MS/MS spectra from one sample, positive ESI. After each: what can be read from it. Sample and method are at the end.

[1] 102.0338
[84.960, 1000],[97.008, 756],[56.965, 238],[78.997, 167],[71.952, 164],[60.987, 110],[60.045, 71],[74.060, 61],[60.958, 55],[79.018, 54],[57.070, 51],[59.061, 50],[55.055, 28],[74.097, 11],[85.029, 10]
No formula scored well. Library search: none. Elutes at 51 s.

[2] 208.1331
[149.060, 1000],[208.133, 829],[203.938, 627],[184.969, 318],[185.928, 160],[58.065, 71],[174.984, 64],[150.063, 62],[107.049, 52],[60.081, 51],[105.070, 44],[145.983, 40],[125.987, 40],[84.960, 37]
Neutral losses: C3H9N to 149.060. Peaks explained: 149.060 C9H9O2+, 107.049 C7H7O+, 105.070 C8H9+, 60.081 C3H10N+, 58.065 C3H8N+. Best ion formula, uncertain: C12H18NO2+. Elutes at 87 s.

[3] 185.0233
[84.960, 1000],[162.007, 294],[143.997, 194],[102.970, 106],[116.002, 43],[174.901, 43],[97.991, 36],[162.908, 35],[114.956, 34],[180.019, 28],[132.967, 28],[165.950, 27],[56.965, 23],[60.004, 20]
Likely calcium adduct ion: CaC5H9N2O3+. (p = 0.93). Elutes at 53 s.

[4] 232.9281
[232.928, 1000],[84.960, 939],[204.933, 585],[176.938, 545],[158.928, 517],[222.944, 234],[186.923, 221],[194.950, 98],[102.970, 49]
Likely inorganic or metal-containing ion. (p = 0.80). Elutes at 79 s.

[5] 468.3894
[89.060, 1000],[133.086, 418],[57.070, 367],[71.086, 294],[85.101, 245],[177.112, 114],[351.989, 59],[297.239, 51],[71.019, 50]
Main product ions: 85.101 C6H13+, 71.086 C5H11+, 57.070 C4H9+. [M+NH4]+ of C24H50O7; a weak lead is Hexaethylene glycol monododecyl ether, CCCCCCCCCCCCOCCOCCOCCOCCOCCOCCO or something close to it. Class: Organooxygen compounds. (p = 0.52). Elutes at 44 s.
Ranked candidates for C24H50O7 [M+NH4]+: Hexaethylene glycol monododecyl ether, CCCCCCCCCCCCOCCOCCOCCOCCOCCOCCO (34%) | not listed (66%)

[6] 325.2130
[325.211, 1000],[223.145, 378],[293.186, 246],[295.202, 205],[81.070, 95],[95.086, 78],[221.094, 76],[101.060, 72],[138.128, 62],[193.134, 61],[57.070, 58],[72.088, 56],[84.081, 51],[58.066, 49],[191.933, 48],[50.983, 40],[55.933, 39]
Neutral losses: CH2O to 295.202, CH4O to 293.186. Formula candidates: C17H29N2O4+, score 0.28. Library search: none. Elutes at 116 s.

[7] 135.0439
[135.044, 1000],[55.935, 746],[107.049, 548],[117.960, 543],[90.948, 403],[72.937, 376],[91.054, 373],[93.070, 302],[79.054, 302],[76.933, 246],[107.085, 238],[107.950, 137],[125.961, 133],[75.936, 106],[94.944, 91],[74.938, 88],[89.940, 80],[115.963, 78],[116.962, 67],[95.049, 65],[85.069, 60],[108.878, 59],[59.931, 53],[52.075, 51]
Neutral losses: CO to 107.049, CO2 to 91.054. Peaks explained: 107.049 C7H7O+, 91.054 C7H7+. Composition C8H7O2+; not identified further. Elutes at 76 s.

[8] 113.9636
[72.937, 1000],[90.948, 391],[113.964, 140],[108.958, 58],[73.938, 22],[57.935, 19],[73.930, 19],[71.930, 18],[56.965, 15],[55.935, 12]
Likely iron adduct ion: FeC2H4NO+. (p = 0.97). Elutes at 67 s.

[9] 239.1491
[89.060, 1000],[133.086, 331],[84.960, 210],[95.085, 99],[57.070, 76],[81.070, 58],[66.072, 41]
[M+H]+ of C10H22O6; probably pentaethylene glycol, OCCOCCOCCOCCOCCO or a near isomer. (p = 0.82). Elutes at 113 s.
Ranked candidates for C10H22O6 [M+H]+: pentaethylene glycol, OCCOCCOCCOCCOCCO (44%) | not listed (56%)

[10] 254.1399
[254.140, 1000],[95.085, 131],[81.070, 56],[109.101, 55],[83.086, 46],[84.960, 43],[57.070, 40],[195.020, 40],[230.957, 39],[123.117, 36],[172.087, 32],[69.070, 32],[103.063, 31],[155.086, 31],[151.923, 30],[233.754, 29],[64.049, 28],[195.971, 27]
Peaks explained: 172.087 C10H10N3+, 109.101 C8H13+, 95.085 C7H11+, 83.086 C6H11+, 81.070 C6H9+, 57.070 C4H9+. Best ion formula, uncertain: C14H16N5+. (p = 0.64). Elutes at 115 s.

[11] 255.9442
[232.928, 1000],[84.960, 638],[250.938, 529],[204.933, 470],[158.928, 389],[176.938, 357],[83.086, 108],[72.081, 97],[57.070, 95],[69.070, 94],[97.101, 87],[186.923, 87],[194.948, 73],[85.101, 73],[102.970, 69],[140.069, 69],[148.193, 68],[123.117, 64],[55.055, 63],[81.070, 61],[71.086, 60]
Likely inorganic or metal-containing ion. (p = 0.80). Elutes at 46 s.

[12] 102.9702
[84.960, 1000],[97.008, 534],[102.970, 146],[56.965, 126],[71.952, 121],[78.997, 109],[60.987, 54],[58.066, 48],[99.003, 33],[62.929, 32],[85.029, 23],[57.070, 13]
Likely inorganic or metal-containing ion. (p = 0.80). Elutes at 64 s.

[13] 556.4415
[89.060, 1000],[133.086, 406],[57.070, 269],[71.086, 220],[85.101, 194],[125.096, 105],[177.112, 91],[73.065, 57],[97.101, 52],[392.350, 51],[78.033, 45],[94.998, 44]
Fragments: 133.086 C6H13O3+, 125.096 C8H13O+, 89.060 C4H9O2+, 85.101 C6H13+, 71.086 C5H11+, 57.070 C4H9+. [M+NH4]+ of C28H58O9; a weak lead is Octaethylene glycol monododecyl ether, CCCCCCCCCCCCOCCOCCOCCOCCOCCOCCOCCOCCO or something close to it. (p = 0.53). Elutes at 45 s.
Ranked candidates for C28H58O9 [M+NH4]+: Octaethylene glycol monododecyl ether, CCCCCCCCCCCCOCCOCCOCCOCCOCCOCCOCCOCCO (43%) | not listed (57%)

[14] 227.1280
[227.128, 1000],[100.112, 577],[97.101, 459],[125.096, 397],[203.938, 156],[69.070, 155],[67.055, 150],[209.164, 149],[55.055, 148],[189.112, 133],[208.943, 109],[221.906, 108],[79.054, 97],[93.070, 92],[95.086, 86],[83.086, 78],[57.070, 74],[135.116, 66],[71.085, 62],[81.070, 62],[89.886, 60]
Neutral losses: C5H8O4 to 95.086, C6H10O4 to 81.070. Fragment formulas: 189.112 C9H17O4+, 125.096 C8H13O+, 97.101 C7H13+, 69.070 C5H9+, 67.055 C5H7+, 55.055 C4H7+. Best ion formula, uncertain: C12H19O4+. (p = 0.64). Elutes at 113 s.

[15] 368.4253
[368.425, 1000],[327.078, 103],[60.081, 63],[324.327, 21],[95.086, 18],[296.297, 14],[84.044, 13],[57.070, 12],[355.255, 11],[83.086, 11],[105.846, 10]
No formula scored well. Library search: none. Elutes at 114 s.

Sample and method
Instrument: Q Exactive
Run type: blank
Title: ABX 3D Mouse Plates 22-28
Keywords: 3DMouse
